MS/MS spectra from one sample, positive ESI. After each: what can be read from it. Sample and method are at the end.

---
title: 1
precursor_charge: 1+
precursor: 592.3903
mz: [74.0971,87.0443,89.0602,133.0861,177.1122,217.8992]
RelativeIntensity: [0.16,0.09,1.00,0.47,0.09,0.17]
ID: Likely formula C26H54O13 ([M+NH4]+, ion C26H58NO13+). Likely class: Organooxygen compounds. Elutes at 3.7 min.
Ranked candidates for C26H54O13 [M+NH4]+: CCOCCOCCOCCOCCOCCOCCOCCOCCOCCOCCOCCOCCO, p=0.16 | OCCOCCOCCOCCOCCOCCCCOCCOCCOCCOCCOCCOCCO, p=0.09 | other, p=0.75
Peak formulas, by exact mass: m/z 177.1122 C8H17O4+ | m/z 133.0861 C6H13O3+ | m/z 89.0602 C4H9O2+ | m/z 87.0443 C4H7O2+

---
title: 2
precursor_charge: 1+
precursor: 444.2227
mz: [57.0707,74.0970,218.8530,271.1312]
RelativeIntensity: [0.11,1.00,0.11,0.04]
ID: Low-mass fragments fit 74.0970 C4H12N+. Formula candidates: C21H34NO9+ 0.51. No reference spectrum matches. Elutes at 3.4 min.

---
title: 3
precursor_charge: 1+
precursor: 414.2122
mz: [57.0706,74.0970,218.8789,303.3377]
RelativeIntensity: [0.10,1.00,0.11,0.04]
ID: Low-mass fragments fit 74.0970 C4H12N+. Formula candidates: C20H32NO8+ 0.29. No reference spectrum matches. Elutes at 3.5 min.

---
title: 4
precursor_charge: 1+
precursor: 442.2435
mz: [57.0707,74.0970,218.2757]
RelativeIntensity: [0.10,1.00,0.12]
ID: Low-mass fragments fit 74.0970 C4H12N+. Formula candidates: C22H36NO8+ 0.16. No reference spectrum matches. Elutes at 3.5 min.

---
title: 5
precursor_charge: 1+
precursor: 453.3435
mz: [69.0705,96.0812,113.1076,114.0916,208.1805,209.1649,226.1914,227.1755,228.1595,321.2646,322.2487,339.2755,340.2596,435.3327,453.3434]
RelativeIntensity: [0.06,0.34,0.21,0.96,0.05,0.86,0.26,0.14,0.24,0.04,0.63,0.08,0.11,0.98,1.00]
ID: Ion formula C24H45N4O4+; adduct and structure open. Likely class: Lactams. Elutes at 3.8 min.
Peak formulas, by exact mass: m/z 453.3434 precursor | m/z 340.2596 C18H34N3O3+ | m/z 339.2755 C18H35N4O2+ | m/z 228.1595 C12H22NO3+ | m/z 227.1755 C12H23N2O2+ | m/z 226.1914 C12H24N3O+ | m/z 209.1649 C12H21N2O+ | m/z 208.1805 C12H22N3+ | m/z 114.0916 C6H12NO+ | m/z 113.1076 C6H13N2+ | m/z 96.0812 C6H10N+ | m/z 69.0705 C5H9+

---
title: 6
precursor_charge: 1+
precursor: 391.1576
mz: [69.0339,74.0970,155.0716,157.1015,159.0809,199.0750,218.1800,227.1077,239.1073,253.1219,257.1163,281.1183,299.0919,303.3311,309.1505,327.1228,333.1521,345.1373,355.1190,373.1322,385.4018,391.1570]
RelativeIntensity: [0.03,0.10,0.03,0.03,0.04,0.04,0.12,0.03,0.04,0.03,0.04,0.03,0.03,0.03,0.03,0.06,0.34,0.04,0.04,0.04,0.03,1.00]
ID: Likely formula C15H28O10 ([M+Na]+, ion C15H28NaO10+). Likely class: Carboxylic acids and derivatives. This ion alone may not settle the call. Elutes at 3.4 min.
Peak formulas, by exact mass: m/z 391.1570 precursor | m/z 333.1521 C13H26NaO8+ (loss of C2H2O2) | m/z 199.0750 C13H11O2+ | m/z 159.0809 C11H11O+ | m/z 157.1015 C12H13+ | m/z 155.0716 C8H11O3+ | m/z 69.0339 C4H5O+

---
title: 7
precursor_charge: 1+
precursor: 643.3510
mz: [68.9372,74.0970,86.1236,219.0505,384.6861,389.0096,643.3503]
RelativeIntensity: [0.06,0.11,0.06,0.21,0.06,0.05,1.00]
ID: Ion formula C27H56NaO15+; adduct and structure open. This ion alone may not settle the call. Elutes at 3.7 min.

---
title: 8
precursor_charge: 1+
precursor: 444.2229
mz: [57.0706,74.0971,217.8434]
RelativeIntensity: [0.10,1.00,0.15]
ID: Low-mass fragments fit 74.0971 C4H12N+. Formula candidates: C21H34NO9+ 0.27. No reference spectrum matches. Elutes at 3.8 min.

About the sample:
Source given for the study: environmental samples
Mass spectrometer: Q Exactive HF
Preparation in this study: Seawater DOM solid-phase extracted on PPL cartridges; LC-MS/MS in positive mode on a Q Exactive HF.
Method: LC-MS/MS positive mode, Q Exactive HF
Setting: incubation experiment E3
Material: seawater dissolved organic matter
Extract: PPL solid-phase extraction
Title: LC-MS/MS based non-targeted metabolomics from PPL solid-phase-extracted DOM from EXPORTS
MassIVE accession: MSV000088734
